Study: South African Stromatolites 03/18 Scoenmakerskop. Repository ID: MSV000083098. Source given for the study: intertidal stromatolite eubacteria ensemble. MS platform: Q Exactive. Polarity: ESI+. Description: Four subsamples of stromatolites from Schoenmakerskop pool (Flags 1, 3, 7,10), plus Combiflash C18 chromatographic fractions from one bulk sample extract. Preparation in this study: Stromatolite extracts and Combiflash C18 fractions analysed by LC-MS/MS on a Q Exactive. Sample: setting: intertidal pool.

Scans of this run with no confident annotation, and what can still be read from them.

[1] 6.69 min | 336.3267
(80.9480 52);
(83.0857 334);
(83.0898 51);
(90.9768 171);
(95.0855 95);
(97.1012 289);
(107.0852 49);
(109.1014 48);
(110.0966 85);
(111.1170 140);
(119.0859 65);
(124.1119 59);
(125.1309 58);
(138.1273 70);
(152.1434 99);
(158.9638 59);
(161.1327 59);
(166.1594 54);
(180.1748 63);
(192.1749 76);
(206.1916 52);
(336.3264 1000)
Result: Ion formula probably C22H42NO+.
Peaks: 83.0857 = C6H11+; 95.0855 = C7H11+; 97.1012 = C7H13+; 107.0852 = C8H11+; 109.1014 = C8H13+; 110.0966 = C7H12N+; 111.1170 = C8H15+; 119.0859 = C9H11+; 124.1119 = C8H14N+; 138.1273 = C9H16N+ (loss of C13H26O); 152.1434 = C10H18N+ (loss of C12H24O); 161.1327 = C12H17+ (loss of C10H25NO); 166.1594 = C11H20N+ (loss of C11H22O); 180.1748 = C12H22N+ (loss of C10H20O); 192.1749 = C13H22N+ (loss of C9H20O); 206.1916 = C14H24N+ (loss of C8H18O); 336.3264 = C22H42NO+ precursor

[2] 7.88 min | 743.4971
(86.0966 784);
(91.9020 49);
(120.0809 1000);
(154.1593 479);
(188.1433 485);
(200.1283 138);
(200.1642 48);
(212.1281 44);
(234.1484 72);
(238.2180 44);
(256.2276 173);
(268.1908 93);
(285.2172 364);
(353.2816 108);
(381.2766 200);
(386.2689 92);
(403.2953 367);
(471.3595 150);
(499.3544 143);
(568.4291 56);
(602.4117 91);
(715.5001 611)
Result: Likely formula C41H66N4O8 ([M+H]+, ion C41H67N4O8+). This scan alone may not settle the call.
Peaks: 86.0966 = C5H12N+; 120.0809 = C8H10N+; 154.1593 = C10H20N+; 188.1433 = C13H18N+; 200.1283 = C10H18NO3+; 200.1642 = C11H22NO2+; 212.1281 = C11H18NO3+; 234.1484 = C14H20NO2+; 256.2276 = C15H30NO2+; 268.1908 = C15H26NO3+; 285.2172 = C15H29N2O3+; 381.2766 = C24H35N3O+•; 386.2689 = C24H36NO3+; 403.2953 = C24H39N2O3+; 471.3595 = C29H47N2O3+; 499.3544 = C30H47N2O4+; 715.5001 = C40H67N4O7+ (loss of CO)

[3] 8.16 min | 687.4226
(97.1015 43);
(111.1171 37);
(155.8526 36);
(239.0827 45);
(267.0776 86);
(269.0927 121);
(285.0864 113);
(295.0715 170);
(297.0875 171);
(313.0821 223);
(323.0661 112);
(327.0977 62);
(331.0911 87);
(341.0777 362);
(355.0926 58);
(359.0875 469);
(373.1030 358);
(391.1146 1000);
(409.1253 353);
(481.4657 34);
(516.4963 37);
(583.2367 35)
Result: Formula candidates: C38H59N2O9+, score 0.39.

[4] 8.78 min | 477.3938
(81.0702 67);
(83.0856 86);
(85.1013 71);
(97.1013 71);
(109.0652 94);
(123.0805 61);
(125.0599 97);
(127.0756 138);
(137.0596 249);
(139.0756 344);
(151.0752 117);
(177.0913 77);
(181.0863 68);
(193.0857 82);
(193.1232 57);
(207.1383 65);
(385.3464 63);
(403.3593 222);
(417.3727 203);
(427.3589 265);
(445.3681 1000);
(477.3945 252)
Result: Likely formula C30H52O4 ([M+H]+, ion C30H53O4+).
Peaks: 81.0702 = C6H9+; 83.0856 = C6H11+; 85.1013 = C6H13+; 97.1013 = C7H13+; 109.0652 = C7H9O+; 123.0805 = C8H11O+; 125.0599 = C7H9O2+; 127.0756 = C7H11O2+; 137.0596 = C8H9O2+; 139.0756 = C8H11O2+; 151.0752 = C9H11O2+; 177.0913 = C11H13O2+; 181.0863 = C10H13O3+; 193.0857 = C11H13O3+; 193.1232 = C12H17O2+; 207.1383 = C13H19O2+; 385.3464 = C27H45O+ (loss of C3H8O3); 417.3727 = C28H49O2+ (loss of C2H4O2); 427.3589 = C29H47O2+ (loss of CH6O2); 445.3681 = C29H49O3+ (loss of CH4O); 477.3945 = C30H53O4+ precursor

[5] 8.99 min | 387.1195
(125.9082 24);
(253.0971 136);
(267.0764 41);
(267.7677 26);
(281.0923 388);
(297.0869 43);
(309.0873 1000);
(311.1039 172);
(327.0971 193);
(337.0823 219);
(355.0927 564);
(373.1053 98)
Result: Mass differences fit CH4O to 355.0927. Formula candidates: C19H19N2O7+, score 0.58. The first would be C19H18N2O7 as [M+H]+. If C19H19N2O7+: assigned ions: 355.0927 C18H15N2O6+, 337.0823 C18H13N2O5+, 327.0971 C17H15N2O5+, 311.1039 C17H15N2O4+, 309.0873 C17H13N2O4+, 297.0869 C16H13N2O4+, 281.0923 C16H13N2O3+, 267.0764 C15H11N2O3+, 253.0971 C15H13N2O2+.

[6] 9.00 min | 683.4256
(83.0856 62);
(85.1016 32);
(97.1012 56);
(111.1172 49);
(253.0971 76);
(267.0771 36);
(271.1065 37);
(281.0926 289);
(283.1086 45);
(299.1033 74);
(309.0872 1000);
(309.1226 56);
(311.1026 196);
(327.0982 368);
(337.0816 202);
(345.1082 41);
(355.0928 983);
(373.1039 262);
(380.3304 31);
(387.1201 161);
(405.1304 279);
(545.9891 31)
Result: Fragments with one fitting formula: 97.1012 C7H13+, 83.0856 C6H11+.

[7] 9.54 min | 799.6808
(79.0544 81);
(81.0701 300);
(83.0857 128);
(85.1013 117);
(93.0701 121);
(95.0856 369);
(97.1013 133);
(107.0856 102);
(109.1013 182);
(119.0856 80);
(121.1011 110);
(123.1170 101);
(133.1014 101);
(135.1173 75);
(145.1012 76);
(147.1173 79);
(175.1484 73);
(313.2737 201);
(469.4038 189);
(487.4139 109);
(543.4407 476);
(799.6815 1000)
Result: Ion formula probably C51H91O6+.
Peaks: 79.0544 = C6H7+; 81.0701 = C6H9+; 83.0857 = C6H11+; 85.1013 = C6H13+; 93.0701 = C7H9+; 95.0856 = C7H11+; 97.1013 = C7H13+; 107.0856 = C8H11+; 109.1013 = C8H13+; 119.0856 = C9H11+; 121.1011 = C9H13+; 123.1170 = C9H15+; 133.1014 = C10H13+; 135.1173 = C10H15+; 145.1012 = C11H13+; 147.1173 = C11H15+; 175.1484 = C13H19+; 313.2737 = C19H37O3+; 469.4038 = C32H53O2+; 487.4139 = C32H55O3+; 543.4407 = C35H59O4+; 799.6815 = C51H91O6+ precursor

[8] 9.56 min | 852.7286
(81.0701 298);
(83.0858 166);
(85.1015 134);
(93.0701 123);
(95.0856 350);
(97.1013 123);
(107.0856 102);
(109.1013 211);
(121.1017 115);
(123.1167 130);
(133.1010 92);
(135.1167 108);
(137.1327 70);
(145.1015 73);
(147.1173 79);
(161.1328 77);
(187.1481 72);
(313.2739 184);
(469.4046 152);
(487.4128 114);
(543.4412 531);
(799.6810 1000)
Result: Ion formula probably C51H98NO8+.
Peaks: 81.0701 = C6H9+; 83.0858 = C6H11+; 85.1015 = C6H13+; 93.0701 = C7H9+; 95.0856 = C7H11+; 97.1013 = C7H13+; 107.0856 = C8H11+; 109.1013 = C8H13+; 121.1017 = C9H13+; 123.1167 = C9H15+; 133.1010 = C10H13+; 135.1167 = C10H15+; 137.1327 = C10H17+; 145.1015 = C11H13+; 147.1173 = C11H15+; 161.1328 = C12H17+; 187.1481 = C14H19+; 313.2739 = C19H37O3+; 799.6810 = C51H91O6+ (loss of 2 H2O + NH3)

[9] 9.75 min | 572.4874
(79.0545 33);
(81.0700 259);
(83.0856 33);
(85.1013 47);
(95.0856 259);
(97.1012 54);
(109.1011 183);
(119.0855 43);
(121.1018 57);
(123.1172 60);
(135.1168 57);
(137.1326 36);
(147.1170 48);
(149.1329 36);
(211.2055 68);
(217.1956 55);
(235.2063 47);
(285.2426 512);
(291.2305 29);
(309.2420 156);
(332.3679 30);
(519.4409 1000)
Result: Formula candidates: C33H66NO6+, score 0.52. The first would be C33H62O6 as [M+NH4]+. If C33H66NO6+: fragment formulas: 519.4409 C33H59O4+, 309.2420 C19H33O3+, 285.2426 C17H33O3+, 235.2063 C16H27O+, 217.1956 C16H25+, 211.2055 C14H27O+, 147.1170 C11H15+, 135.1168 C10H15+, 123.1172 C9H15+, 121.1018 C9H13+, 119.0855 C9H11+, 109.1011 C8H13+, 97.1012 C7H13+, 95.0856 C7H11+, 85.1013 C6H13+, 81.0700 C6H9+.

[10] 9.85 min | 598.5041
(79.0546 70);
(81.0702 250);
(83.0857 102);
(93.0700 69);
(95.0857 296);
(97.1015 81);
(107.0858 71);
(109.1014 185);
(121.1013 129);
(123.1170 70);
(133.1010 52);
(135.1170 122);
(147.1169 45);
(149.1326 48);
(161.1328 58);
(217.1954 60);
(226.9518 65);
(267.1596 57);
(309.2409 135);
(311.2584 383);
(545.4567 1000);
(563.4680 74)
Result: Ion formula probably C35H68NO6+.
Peaks: 79.0546 = C6H7+; 81.0702 = C6H9+; 83.0857 = C6H11+; 93.0700 = C7H9+; 95.0857 = C7H11+; 97.1015 = C7H13+; 107.0858 = C8H11+; 109.1014 = C8H13+; 121.1013 = C9H13+; 123.1170 = C9H15+; 133.1010 = C10H13+; 135.1170 = C10H15+; 147.1169 = C11H15+; 149.1326 = C11H17+; 161.1328 = C12H17+; 217.1954 = C16H25+; 267.1596 = C15H23O4+; 311.2584 = C19H35O3+; 545.4567 = C35H61O4+ (loss of 2 H2O + NH3); 563.4680 = C35H63O5+ (loss of H2O + NH3)

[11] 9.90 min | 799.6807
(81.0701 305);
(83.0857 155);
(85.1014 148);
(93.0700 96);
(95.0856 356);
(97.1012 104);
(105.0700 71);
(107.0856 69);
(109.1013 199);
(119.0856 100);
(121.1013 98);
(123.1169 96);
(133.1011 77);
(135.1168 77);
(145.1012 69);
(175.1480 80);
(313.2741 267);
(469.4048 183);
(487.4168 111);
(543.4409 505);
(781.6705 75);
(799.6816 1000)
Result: Ion formula probably C51H91O6+.
Peaks: 81.0701 = C6H9+; 83.0857 = C6H11+; 85.1014 = C6H13+; 93.0700 = C7H9+; 95.0856 = C7H11+; 97.1012 = C7H13+; 105.0700 = C8H9+; 107.0856 = C8H11+; 109.1013 = C8H13+; 119.0856 = C9H11+; 121.1013 = C9H13+; 123.1169 = C9H15+; 133.1011 = C10H13+; 135.1168 = C10H15+; 145.1012 = C11H13+; 175.1480 = C13H19+; 313.2741 = C19H37O3+; 469.4048 = C32H53O2+; 487.4168 = C32H55O3+; 543.4409 = C35H59O4+; 781.6705 = C51H89O5+ (loss of H2O); 799.6816 = C51H91O6+ precursor

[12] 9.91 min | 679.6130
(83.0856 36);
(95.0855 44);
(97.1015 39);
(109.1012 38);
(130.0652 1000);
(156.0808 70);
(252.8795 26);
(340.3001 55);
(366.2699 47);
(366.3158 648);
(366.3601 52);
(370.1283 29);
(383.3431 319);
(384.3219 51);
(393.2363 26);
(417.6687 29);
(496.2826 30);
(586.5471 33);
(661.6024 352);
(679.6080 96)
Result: Ion formula probably C45H79N2O2+.
Peaks: 95.0855 = C7H11+; 130.0652 = C9H8N+; 156.0808 = C11H10N+; 340.3001 = C24H38N+; 366.3158 = C26H40N+; 383.3431 = C26H43N2+; 661.6024 = C45H77N2O+ (loss of H2O); 679.6080 = C45H79N2O2+ precursor

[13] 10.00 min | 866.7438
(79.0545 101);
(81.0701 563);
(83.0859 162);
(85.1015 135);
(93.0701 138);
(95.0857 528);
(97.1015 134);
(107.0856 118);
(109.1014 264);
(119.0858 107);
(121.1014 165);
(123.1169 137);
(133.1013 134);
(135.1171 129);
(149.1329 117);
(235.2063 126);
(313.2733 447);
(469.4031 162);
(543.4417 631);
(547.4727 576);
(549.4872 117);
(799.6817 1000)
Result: Fragments with one fitting formula: 149.1329 C11H17+, 135.1171 C10H15+, 133.1013 C10H13+, 123.1169 C9H15+, 121.1014 C9H13+, 119.0858 C9H11+, 109.1014 C8H13+, 107.0856 C8H11+, 97.1015 C7H13+, 95.0857 C7H11+, 93.0701 C7H9+, 85.1015 C6H13+, 83.0859 C6H11+, 81.0701 C6H9+, 79.0545 C6H7+.

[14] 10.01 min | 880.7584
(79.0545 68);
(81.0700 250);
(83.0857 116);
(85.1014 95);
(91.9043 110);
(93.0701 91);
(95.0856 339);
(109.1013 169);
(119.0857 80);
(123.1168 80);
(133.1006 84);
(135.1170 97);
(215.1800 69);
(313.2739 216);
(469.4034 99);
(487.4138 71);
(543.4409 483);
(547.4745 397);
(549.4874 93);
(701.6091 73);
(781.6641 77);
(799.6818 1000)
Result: Fragments with one fitting formula: 135.1170 C10H15+, 123.1168 C9H15+, 119.0857 C9H11+, 109.1013 C8H13+, 95.0856 C7H11+, 93.0701 C7H9+, 85.1014 C6H13+, 83.0857 C6H11+, 81.0700 C6H9+, 79.0545 C6H7+.

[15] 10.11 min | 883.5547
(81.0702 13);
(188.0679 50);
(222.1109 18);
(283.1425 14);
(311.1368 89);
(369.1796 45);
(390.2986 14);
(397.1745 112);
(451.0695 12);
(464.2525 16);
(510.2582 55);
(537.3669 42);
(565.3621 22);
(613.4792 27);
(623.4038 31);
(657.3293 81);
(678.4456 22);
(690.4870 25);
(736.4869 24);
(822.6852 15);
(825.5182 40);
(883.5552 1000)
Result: Likely formula C50H76N4O8 ([M+Na]+, ion C50H76N4NaO8+). This ion alone may not settle the call.
Peaks: 81.0702 = C6H9+; 188.0679 = C9H11NNaO2+; 222.1109 = C10H17NNaO3+; 283.1425 = C15H20N2NaO2+; 311.1368 = C16H20N2NaO3+; 369.1796 = C19H26N2NaO4+; 390.2986 = C22H41NNaO3+; 397.1745 = C20H26N2NaO5+; 464.2525 = C25H35N3NaO4+; 510.2582 = C26H37N3NaO6+; 657.3293 = C37H48NNaO8+•; 678.4456 = C38H61N3NaO6+; 736.4869 = C41H67N3NaO7+ (loss of C9H9NO); 883.5552 = C50H76N4NaO8+ precursor

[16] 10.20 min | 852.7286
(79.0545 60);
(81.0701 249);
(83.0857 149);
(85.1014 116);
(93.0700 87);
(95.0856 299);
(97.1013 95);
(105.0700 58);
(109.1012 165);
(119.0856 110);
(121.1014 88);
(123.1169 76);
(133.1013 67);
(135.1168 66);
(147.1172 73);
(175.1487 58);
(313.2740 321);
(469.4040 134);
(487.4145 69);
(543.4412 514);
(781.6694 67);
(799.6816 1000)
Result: Ion formula probably C51H98NO8+.
Peaks: 79.0545 = C6H7+; 81.0701 = C6H9+; 83.0857 = C6H11+; 85.1014 = C6H13+; 93.0700 = C7H9+; 95.0856 = C7H11+; 97.1013 = C7H13+; 105.0700 = C8H9+; 109.1012 = C8H13+; 119.0856 = C9H11+; 121.1014 = C9H13+; 123.1169 = C9H15+; 133.1013 = C10H13+; 135.1168 = C10H15+; 147.1172 = C11H15+; 175.1487 = C13H19+; 313.2740 = C19H37O3+; 781.6694 = C51H89O5+ (loss of H9NO3); 799.6816 = C51H91O6+ (loss of 2 H2O + NH3)

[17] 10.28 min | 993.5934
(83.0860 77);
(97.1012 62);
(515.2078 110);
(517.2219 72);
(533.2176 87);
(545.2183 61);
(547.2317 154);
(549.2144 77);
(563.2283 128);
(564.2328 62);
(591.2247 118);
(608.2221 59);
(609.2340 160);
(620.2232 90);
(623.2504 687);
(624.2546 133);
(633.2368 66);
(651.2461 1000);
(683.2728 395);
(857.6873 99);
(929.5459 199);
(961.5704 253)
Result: Fragments with one fitting formula: 97.1012 C7H13+, 83.0860 C6H11+.

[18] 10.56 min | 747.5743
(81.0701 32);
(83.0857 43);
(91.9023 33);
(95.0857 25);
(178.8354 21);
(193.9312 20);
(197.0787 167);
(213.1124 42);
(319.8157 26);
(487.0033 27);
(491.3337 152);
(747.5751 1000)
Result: Fragments with one fitting formula: 95.0857 C7H11+, 83.0857 C6H11+, 81.0701 C6H9+. Formula candidates: C43H80NaO8+, score 0.27.

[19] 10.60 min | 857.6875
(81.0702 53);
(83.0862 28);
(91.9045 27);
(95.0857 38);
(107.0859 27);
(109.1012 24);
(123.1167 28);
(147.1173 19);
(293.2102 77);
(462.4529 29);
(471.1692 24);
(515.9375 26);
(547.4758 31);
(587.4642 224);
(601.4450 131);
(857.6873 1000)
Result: Ion formula probably C51H94NaO8+.
Peaks: 81.0702 = C6H9+; 83.0862 = C6H11+; 95.0857 = C7H11+; 107.0859 = C8H11+; 109.1012 = C8H13+; 123.1167 = C9H15+; 147.1173 = C11H15+; 587.4642 = C35H64NaO5+; 601.4450 = C35H62NaO6+; 857.6873 = C51H94NaO8+ precursor

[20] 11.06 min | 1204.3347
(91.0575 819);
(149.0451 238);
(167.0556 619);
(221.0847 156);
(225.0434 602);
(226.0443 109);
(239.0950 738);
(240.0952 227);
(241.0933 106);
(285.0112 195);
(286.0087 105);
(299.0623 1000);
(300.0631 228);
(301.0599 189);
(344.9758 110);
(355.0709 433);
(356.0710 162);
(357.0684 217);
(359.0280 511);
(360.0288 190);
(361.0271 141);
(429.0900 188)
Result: Likely siloxane background ion.

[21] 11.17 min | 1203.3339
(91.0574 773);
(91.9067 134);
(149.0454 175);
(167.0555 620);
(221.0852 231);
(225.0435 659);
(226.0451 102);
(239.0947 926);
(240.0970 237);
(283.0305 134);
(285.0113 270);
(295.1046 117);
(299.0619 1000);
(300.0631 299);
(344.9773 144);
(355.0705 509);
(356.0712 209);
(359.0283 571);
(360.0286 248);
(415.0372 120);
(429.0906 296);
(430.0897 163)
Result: Likely siloxane background ion.

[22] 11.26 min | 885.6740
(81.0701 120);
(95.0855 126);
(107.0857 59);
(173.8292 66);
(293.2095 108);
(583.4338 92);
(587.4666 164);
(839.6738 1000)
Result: Fragments with one fitting formula: 107.0857 C8H11+, 95.0855 C7H11+, 81.0701 C6H9+.
